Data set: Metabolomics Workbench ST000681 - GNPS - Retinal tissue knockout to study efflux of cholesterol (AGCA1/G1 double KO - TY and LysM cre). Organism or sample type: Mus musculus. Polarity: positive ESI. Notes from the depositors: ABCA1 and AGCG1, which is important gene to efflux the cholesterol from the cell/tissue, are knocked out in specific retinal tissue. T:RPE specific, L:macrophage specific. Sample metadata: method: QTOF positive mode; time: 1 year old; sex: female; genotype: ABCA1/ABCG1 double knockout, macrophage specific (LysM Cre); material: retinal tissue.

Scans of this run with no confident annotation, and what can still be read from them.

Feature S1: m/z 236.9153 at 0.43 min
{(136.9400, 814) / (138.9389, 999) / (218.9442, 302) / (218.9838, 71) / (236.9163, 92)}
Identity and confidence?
Reads as inorganic or metal-containing ion.

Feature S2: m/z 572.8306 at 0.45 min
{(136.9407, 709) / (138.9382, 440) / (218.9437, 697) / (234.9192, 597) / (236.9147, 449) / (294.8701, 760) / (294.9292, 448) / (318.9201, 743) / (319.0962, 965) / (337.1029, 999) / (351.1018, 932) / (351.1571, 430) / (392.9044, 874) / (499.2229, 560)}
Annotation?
Reads as inorganic or metal-containing ion. This scan alone may not settle the call.

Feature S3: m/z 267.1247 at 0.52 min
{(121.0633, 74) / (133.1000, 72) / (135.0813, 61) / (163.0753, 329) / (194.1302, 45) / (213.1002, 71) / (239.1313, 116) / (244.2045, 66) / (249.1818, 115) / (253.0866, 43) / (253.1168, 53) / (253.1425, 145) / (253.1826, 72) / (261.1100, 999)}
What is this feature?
Losses from the precursor: CO to 239.1313. Fragments with one fitting formula: 135.0813 C9H11O+.

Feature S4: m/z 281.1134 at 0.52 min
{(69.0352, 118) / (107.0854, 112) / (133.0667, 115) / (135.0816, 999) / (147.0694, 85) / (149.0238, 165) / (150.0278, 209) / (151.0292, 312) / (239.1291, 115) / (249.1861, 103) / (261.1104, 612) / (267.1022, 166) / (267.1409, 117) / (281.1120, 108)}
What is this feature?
Fragments with one fitting formula: 135.0816 C9H11O+, 107.0854 C8H11+.

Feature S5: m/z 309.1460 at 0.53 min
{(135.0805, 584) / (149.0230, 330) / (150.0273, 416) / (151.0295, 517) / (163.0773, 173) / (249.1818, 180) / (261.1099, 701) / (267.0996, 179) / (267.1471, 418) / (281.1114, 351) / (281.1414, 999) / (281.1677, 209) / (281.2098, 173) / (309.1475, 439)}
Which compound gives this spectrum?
Losses from the precursor: C3H6 to 267.0996.

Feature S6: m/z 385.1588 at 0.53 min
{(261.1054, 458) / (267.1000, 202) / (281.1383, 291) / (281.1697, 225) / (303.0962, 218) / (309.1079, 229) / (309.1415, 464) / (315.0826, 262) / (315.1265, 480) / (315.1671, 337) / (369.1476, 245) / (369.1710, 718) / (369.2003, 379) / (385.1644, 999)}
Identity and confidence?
Best ion formula, uncertain: C20H26NaO6+. This scan alone may not settle the call. Much of the strong signal is not assigned to this ion.

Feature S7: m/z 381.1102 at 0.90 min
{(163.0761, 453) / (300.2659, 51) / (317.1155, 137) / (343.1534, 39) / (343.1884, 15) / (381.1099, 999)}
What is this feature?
Tentative formulas, best first: C17H21N2O6S+ (score 0.30, explains 45%); C20H18ClN4O2+ (score 0.12, explains 45%).

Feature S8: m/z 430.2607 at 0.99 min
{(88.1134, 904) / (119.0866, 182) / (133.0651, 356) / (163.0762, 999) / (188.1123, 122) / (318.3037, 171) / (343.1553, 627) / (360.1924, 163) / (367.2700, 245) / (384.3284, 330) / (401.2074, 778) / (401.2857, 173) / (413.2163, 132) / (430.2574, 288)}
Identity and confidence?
Fragments with one fitting formula: 119.0866 C9H11+, 88.1134 C5H14N+.
